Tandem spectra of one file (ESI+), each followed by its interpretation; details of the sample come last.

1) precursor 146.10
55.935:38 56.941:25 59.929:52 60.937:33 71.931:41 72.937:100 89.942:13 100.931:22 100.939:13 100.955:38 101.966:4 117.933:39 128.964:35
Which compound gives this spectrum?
Likely inorganic or metal-containing ion. Estimated probability 0.80. Eluted at 9.7 min.

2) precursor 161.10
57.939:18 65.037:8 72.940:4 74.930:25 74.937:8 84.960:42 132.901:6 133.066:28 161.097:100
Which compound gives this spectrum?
Likely inorganic or metal-containing ion. A better scan would help confirm this. Estimated probability 0.78. Eluted at 9.7 min.

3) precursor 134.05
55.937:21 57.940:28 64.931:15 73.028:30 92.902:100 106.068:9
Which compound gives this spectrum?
Likely inorganic or metal-containing ion. A better scan would help confirm this. Estimated probability 0.78. Eluted at 9.7 min.

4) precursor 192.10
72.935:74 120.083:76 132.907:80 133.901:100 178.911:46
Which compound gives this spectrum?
Likely inorganic or metal-containing ion. A better scan would help confirm this. Estimated probability 0.78. Eluted at 9.7 min.

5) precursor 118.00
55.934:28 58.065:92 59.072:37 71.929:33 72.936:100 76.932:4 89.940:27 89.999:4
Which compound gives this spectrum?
Likely inorganic or metal-containing ion. Estimated probability 0.80. Eluted at 9.7 min.

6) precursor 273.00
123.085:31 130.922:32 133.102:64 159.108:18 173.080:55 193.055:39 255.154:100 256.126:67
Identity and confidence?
Likely inorganic or metal-containing ion. A better scan would help confirm this. Estimated probability 0.78. Eluted at 9.7 min.

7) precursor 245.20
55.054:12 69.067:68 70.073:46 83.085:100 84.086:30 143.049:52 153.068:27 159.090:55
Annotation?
Likely inorganic or metal-containing ion. A better scan would help confirm this. Estimated probability 0.78. Eluted at 9.7 min.

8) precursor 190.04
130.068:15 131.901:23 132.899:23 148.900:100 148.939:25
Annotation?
Likely inorganic or metal-containing ion. A better scan would help confirm this. Estimated probability 0.78. Eluted at 9.7 min.

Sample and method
Sample origin: Mus musculus
Mass spectrometer: ABI Sciex 5600 TripleTOF
This injection: material: serum; genotype: Ahr heterozygous (Ahr+/-); treatment: none (chow diet); chromatography: Reversed phase; ACQUITY UPLC BEH C18 (100 x 2.1mm,1.7um)
Project: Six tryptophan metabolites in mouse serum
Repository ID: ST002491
